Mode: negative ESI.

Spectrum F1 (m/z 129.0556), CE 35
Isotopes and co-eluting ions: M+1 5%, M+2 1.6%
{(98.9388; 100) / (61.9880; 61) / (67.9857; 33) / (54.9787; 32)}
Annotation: Ion formula probably C6H9O3-. A better scan would help confirm this. Some main peaks are unassigned, so the spectrum may be mixed. Observed at 14.0 min.

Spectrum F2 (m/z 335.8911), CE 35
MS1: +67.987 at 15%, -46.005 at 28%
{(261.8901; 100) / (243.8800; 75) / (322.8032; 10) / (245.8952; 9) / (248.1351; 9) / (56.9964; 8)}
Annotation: Reads as inorganic or metal-containing ion. A better scan would help confirm this. Observed at 14.0 min.

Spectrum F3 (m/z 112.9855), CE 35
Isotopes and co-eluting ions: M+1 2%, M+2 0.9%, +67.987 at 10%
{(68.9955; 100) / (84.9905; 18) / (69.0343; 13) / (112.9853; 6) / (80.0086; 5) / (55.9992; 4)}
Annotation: Likely Trifluoroacetic acid, O=C(O)C(F)(F)F (C2HF3O2, [M-H]-). Observed at 14.0 min.
Peak formulas, by exact mass: m/z 68.9955 CF3- (loss of CO2); m/z 84.9905 CF3O- (loss of CO); m/z 112.9853 precursor
Candidates for C2HF3O2 [M-H]-, with the chance of each: Trifluoroacetic acid, O=C(O)C(F)(F)F 0.81; none of these 0.19

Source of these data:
Organism or sample type: Homo sapiens
Acquired on: Thermo Fusion Tribrid Orbitrap
Preparation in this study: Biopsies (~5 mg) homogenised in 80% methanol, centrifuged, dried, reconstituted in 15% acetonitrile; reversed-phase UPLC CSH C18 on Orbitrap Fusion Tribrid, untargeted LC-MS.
Sample metadata: material: colon biopsy; clinical group: ulcerative colitis; treatment: before FMT-AID; chromatography: Reversed phase; ACQUITY UPLC CSH C18 (100 x 1 mm, 1.7 um); factor: Pre-FMT
Study: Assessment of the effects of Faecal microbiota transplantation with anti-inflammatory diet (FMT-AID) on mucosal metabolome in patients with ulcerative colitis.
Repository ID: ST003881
